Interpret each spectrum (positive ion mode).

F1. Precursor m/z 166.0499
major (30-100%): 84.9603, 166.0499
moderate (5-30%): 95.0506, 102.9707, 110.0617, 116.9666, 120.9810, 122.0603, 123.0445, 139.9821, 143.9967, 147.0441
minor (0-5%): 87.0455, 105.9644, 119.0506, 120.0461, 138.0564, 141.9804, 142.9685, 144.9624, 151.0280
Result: Likely metal adduct ion. Estimated probability 0.65. RT 86 s.

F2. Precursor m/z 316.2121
major (30-100%): 102.0918 [C5H12NO+], 216.1231 [C10H18NO4+], 316.2115 [precursor]
moderate (5-30%): 87.0454, 115.0401 [C5H7O3+], 123.1180 [C9H15+], 159.0650 [C7H11O4+], 176.0919 [C7H14NO4+], 217.1275
minor (0-5%): 84.0821, 130.8485, 155.0690, 176.0812, 185.0439, 197.1867, 203.0555, 206.8584
Result: [M+H]+ of C16H29NO5; a weak lead is COC(=O)CCC(=O)OCCN1C(C)(C)CC(O)CC1(C)C or something close to it. This scan alone may not settle the call. Estimated probability 0.52. RT 87 s.
Candidates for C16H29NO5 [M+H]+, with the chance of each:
COC(=O)CCC(=O)OCCN1C(C)(C)CC(O)CC1(C)C, p=29%
C=C(CC(=O)OC)OOCCN1C(C)(C)CC(O)CC1(C)C, p=6%
COC(=O)CCC(=O)OCCN1C(C)(C)CCC(O)C1(C)C, p=4%
COC(=O)CCC(=O)OC1CC(C)(C)N(CCO)C(C)(C)C1 (in silico), p=3%
not listed, p=58%

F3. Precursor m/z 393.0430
major (30-100%): 163.0389 [C9H7O3+], 231.0110 [C6H8NaO8+]
moderate (5-30%): 149.0235 [C8H5O3+], 150.0266, 164.0446, 185.0209 [C9H6NaO3+], 232.0144, 393.0437 [precursor]
minor (0-5%): 135.0442 [C8H7O2+], 145.0303, 230.9793
Result: [M+Na]+ of C15H14O11; best candidate, uncertain: 2-O-Caffeoylhydroxycitric acid, O=C(O)CC(O)(C(=O)O)C(OC(=O)C=Cc1ccc(O)c(O)c1)C(=O)O. Estimated probability 0.59. RT 87 s.
Candidates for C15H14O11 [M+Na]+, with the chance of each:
2-O-Caffeoylhydroxycitric acid, O=C(O)CC(O)(C(=O)O)C(OC(=O)C=Cc1ccc(O)c(O)c1)C(=O)O, p=59%
not listed, p=41%

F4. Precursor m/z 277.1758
major (30-100%): 87.0446 [C4H7O2+], 172.0967 [C8H14NO3+]
moderate (5-30%): 158.0834, 173.1006
minor (0-5%): 86.0615, 88.0486, 149.0250
Result: Tentative composition C12H25N2O5+. Estimated probability 0.90. RT 89 s.

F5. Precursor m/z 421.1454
major (30-100%): 196.0604 [C9H10NO4+], 224.0552 [C10H10NO5+]
moderate (5-30%): 137.0472, 153.0565, 181.0369 [C8H7NO4+•], 197.0637, 225.0589, 242.0656 [C10H12NO6+]
minor (0-5%): 85.0298, 147.0459, 168.0677, 179.0606, 243.0727
Result: Likely COc1ccc2c(c1OC)OC(OC1OC(CO)C(O)C(O)C1O)C(=O)N2O or a close isomer (C16H21NO11, [M+NH4]+). Estimated probability 0.72. RT 89 s.
Candidates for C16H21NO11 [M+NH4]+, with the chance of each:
COc1ccc2c(c1OC)OC(OC1OC(CO)C(O)C(O)C1O)C(=O)N2O, p=72%
not listed, p=28%

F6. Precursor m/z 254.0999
major (30-100%): 87.0446 [C4H7O2+], 172.0968 [C8H14NO3+]
moderate (5-30%): 101.0601 [C5H9O2+], 173.1002, 186.1125 [C9H16NO3+], 194.0808 [C10H12NO3+], 213.9262, 254.0996 [precursor]
minor (0-5%): 86.0612, 169.0362, 187.0466, 194.1172, 208.0628, 232.9303
Result: [M+Na]+ of C10H17NO5; best candidate, uncertain: 2-[acetyl(2-acetyloxyethyl)amino]ethyl acetate, CC(=O)OCCN(CCOC(C)=O)C(C)=O. Estimated probability 0.63. RT 89 s.
Candidates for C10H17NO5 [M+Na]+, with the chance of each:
2-[acetyl(2-acetyloxyethyl)amino]ethyl acetate, CC(=O)OCCN(CCOC(C)=O)C(C)=O, p=63%
not listed, p=37%

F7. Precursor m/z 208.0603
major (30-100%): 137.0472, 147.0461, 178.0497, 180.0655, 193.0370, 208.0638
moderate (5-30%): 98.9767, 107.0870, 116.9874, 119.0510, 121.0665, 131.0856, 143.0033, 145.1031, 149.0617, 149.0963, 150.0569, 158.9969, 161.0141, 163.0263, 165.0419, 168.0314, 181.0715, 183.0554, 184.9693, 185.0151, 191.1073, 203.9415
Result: Neutral losses: CO to 180.0655, CH2O to 178.0497. RT 90 s.

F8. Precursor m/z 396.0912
major (30-100%): 185.0418 [C6H10NaO5+], 231.0472 [C7H12NaO7+]
moderate (5-30%): 163.0401 [C9H7O3+], 203.0566 [C9H10NNaO3+•], 269.9856 [C7H5NNaO9+], 396.0961
minor (0-5%): 232.0542
Result: Likely DIMBOA + O-Hex, COc1ccc2c(c1)OC(OC1OC(CO)C(O)C(O)C1O)C(=O)N2O or a close isomer (C15H19NO10, [M+Na]+). This scan alone may not settle the call. Estimated probability 0.74. RT 91 s.
Candidates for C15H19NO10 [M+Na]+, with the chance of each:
DIMBOA + O-Hex, COc1ccc2c(c1)OC(OC1OC(CO)C(O)C(O)C1O)C(=O)N2O, p=74%
not listed, p=26%

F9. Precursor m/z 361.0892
major (30-100%): 147.0439 [C9H7O2+], 169.0285, 215.0527 [C7H12NaO6+], 361.0896 [precursor]
moderate (5-30%): 119.0501 [C8H7O+], 123.0457, 165.0569, 197.0451 [C9H9O5+], 343.0854
minor (0-5%): 97.0296 [C5H5O2+], 140.0717, 145.0508 [C6H9O4+], 148.0487, 160.9344, 179.0344 [C9H7O4+], 298.0276, 303.1476, 343.0460
Result: [M+Na]+ of C16H18O8; a weak lead is 4-P-Coumaroylquinic acid, O=C(C=Cc1ccc(O)cc1)OC1C(O)CC(O)(C(=O)O)CC1O or something close to it. Likely class: Organooxygen compounds. Estimated probability 0.66. RT 91 s.
Candidates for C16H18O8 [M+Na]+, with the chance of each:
O=C(C=Cc1ccc(O)cc1)OC1CC(O)(C(=O)O)CC(O)C1O, p=30%
4-P-Coumaroylquinic acid, O=C(C=Cc1ccc(O)cc1)OC1C(O)CC(O)(C(=O)O)CC1O, p=11%
O=C(C=Cc1ccc(O)cc1)OC(=O)C1(O)CC(O)C(O)C(O)C1, p=3%
O=C(C=Cc1ccc(O)cc1)OC1(C(=O)O)CC(O)C(O)C(O)C1, p=3%
not listed, p=53%

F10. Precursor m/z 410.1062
major (30-100%): 248.0532 [C10H11NNaO5+], 410.1054 [precursor]
moderate (5-30%): 185.0437, 203.0527 [C6H12NaO6+]
minor (0-5%): 147.0460, 177.0566, 230.0446, 249.0587, 266.9859, 331.3923
Result: [M+Na]+ of C16H21NO10; a weak lead is COc1ccc2c(c1OC)OC(OC1OC(CO)C(O)C(O)C1O)C(=O)N2 or something close to it. Estimated probability 0.50. RT 91 s.
Candidates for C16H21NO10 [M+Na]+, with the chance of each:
COc1ccc2c(c1OC)OC(OC1OC(CO)C(O)C(O)C1O)C(=O)N2, p=42%
CON1C(=O)C(OC2OC(CO)C(O)C(O)C2O)Oc2cc(CO)ccc21, p=3%
not listed, p=55%

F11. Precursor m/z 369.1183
major (30-100%): 145.0284 [C9H5O2+], 163.0389 [C9H7O3+], 177.0546 [C10H9O3+]
moderate (5-30%): 117.0352, 135.0442 [C8H7O2+], 162.0549, 178.0582, 179.0367, 190.0527, 207.0682, 208.0638
minor (0-5%): 89.0399, 146.0336, 175.0414
Result: [M+H]+ of C17H20O9; a weak lead is 3-O-Feruloylquinic acid, COc1cc(C=CC(=O)OC2CC(O)(C(=O)O)CC(O)C2O)ccc1O or something close to it. This scan alone may not settle the call. Estimated probability 0.65. RT 91 s.
Candidates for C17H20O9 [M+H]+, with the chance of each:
4-Feruloylquinic acid, COc1cc(C=CC(=O)OC2C(O)CC(O)(C(=O)O)CC2O)ccc1O, p=15%
3-O-Feruloylquinic acid, COc1cc(C=CC(=O)OC2CC(O)(C(=O)O)CC(O)C2O)ccc1O, p=11%
Methyl chlorogenate, COC(=O)C1(O)CC(O)C(O)C(OC(=O)C=Cc2ccc(O)c(O)c2)C1, p=4%
not listed, p=70%

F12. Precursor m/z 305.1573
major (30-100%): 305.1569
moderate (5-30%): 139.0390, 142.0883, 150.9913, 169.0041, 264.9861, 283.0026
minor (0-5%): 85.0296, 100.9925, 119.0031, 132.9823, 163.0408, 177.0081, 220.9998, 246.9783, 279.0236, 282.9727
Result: Composition C12H26NaO7+; not identified further. This ion alone may not settle the call. RT 92 s.

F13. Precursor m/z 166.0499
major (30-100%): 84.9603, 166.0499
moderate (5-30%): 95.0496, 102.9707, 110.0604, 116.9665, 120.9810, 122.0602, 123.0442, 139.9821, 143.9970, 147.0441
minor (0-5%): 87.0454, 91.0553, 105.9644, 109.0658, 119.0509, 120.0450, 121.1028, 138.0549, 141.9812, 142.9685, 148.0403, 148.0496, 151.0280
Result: Composition C8H8NO3+; not identified further. Possibly formed in the source. RT 93 s.

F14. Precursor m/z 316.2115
major (30-100%): 102.0917 [C5H12NO+], 216.1227 [C10H18NO4+], 316.2114 [precursor]
moderate (5-30%): 87.0453, 116.1078 [C6H14NO+], 123.1170 [C9H15+], 155.0701 [C8H11O3+], 159.0672, 176.0945, 185.0446, 203.0537
minor (0-5%): 81.0709 [C6H9+], 99.0455, 103.0962, 115.0398 [C5H7O3+], 119.0356, 119.9947, 215.9016, 217.1285, 260.1537
Result: [M+H]+ of C16H29NO5; a weak lead is COC(=O)CCC(=O)OCCN1C(C)(C)CC(O)CC1(C)C or something close to it. This scan alone may not settle the call. Estimated probability 0.52. RT 93 s.
Candidates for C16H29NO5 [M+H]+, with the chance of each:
COC(=O)CCC(=O)OCCN1C(C)(C)CC(O)CC1(C)C, p=29%
C=C(CC(=O)OC)OOCCN1C(C)(C)CC(O)CC1(C)C, p=6%
COC(=O)CCC(=O)OCCN1C(C)(C)CCC(O)C1(C)C, p=4%
COC(=O)CCC(=O)OC1CC(C)(C)N(CCO)C(C)(C)C1 (in silico), p=3%
not listed, p=58%

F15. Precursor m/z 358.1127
major (30-100%): 178.0498 [C9H8NO3+]
moderate (5-30%): 150.0549 [C8H8NO2+], 179.0535, 196.0607 [C9H10NO4+]
minor (0-5%): 85.0297, 147.0461, 151.0593, 178.0287, 196.0971, 198.0794
Result: Likely HMBOA + O-Hex, COc1ccc2c(c1)OC(OC1OC(CO)C(O)C(O)C1O)C(=O)N2 or a close isomer (C15H19NO9, [M+H]+). Estimated probability 0.74. RT 93 s.
Candidates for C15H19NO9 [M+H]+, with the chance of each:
HMBOA + O-Hex, COc1ccc2c(c1)OC(OC1OC(CO)C(O)C(O)C1O)C(=O)N2, p=74%
COc1ccc2c(c1)OC(C1OC(CO)C(O)C(O)C1O)C(=O)N2O, p=3%
not listed, p=23%

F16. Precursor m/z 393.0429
major (30-100%): 163.0389 [C9H7O3+], 231.0110 [C6H8NaO8+]
moderate (5-30%): 149.0234 [C8H5O3+], 164.0446, 185.0237, 232.0144, 393.0429 [precursor]
minor (0-5%): 135.0442 [C8H7O2+], 145.0284 [C9H5O2+], 150.0268
Result: [M+Na]+ of C15H14O11; best candidate, uncertain: 2-O-Caffeoylhydroxycitric acid, O=C(O)CC(O)(C(=O)O)C(OC(=O)C=Cc1ccc(O)c(O)c1)C(=O)O. Estimated probability 0.59. RT 93 s.
Candidates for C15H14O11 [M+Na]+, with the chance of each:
2-O-Caffeoylhydroxycitric acid, O=C(O)CC(O)(C(=O)O)C(OC(=O)C=Cc1ccc(O)c(O)c1)C(=O)O, p=59%
not listed, p=41%

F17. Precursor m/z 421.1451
major (30-100%): 196.0604 [C9H10NO4+], 224.0553 [C10H10NO5+]
moderate (5-30%): 137.0472, 153.0544 [C8H9O3+], 181.0368 [C8H7NO4+•], 197.0638, 225.0592, 242.0656 [C10H12NO6+]
minor (0-5%): 85.0289, 123.0441, 147.0439, 168.0655, 179.0580, 243.0690, 269.9820
Result: Likely COc1ccc2c(c1OC)OC(OC1OC(CO)C(O)C(O)C1O)C(=O)N2O or a close isomer (C16H21NO11, [M+NH4]+). Estimated probability 0.72. RT 95 s.
Candidates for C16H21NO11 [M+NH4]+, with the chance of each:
COc1ccc2c(c1OC)OC(OC1OC(CO)C(O)C(O)C1O)C(=O)N2O, p=72%
not listed, p=28%

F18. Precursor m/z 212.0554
major (30-100%): 110.0603 [C6H8NO+], 166.0499 [C8H8NO3+], 194.0448 [C9H8NO4+]
moderate (5-30%): 95.0496 [C6H7O+], 122.0602 [C7H8NO+], 123.0441 [C7H7O2+], 130.0862, 138.0550 [C7H8NO2+], 151.0266, 167.0534, 195.0483
minor (0-5%): 111.0638, 141.0547, 149.0470
Result: [M+H]+ of C9H9NO5, probably DIMBOA, COc1ccc2c(c1)OC(O)C(=O)N2O. Estimated probability 0.79. RT 95 s.
Candidates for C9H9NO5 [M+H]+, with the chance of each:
DIMBOA, COc1ccc2c(c1)OC(O)C(=O)N2O, p=79%
not listed, p=21%

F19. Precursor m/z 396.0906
major (30-100%): 185.0420 [C6H10NaO5+], 231.0473 [C7H12NaO7+]
moderate (5-30%): 163.0412, 186.0487, 203.0530 [C6H12NaO6+], 269.9870 [C7H5NNaO9+], 396.0907 [precursor]
minor (0-5%): 85.0299, 95.0118, 161.0466, 163.0266, 164.0442, 216.0290, 231.0136, 233.0166, 379.0931
Result: Likely DIMBOA + O-Hex, COc1ccc2c(c1)OC(OC1OC(CO)C(O)C(O)C1O)C(=O)N2O or a close isomer (C15H19NO10, [M+Na]+). Estimated probability 0.82. RT 97 s.
Candidates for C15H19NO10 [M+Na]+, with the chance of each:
DIMBOA + O-Hex, COc1ccc2c(c1)OC(OC1OC(CO)C(O)C(O)C1O)C(=O)N2O, p=82%
not listed, p=18%

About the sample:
Organism: Zea mays
MS platform: Q-Exactive
Method: Q-Exactive LC-MS/MS
Health: infected
Project: 3D-Maize I
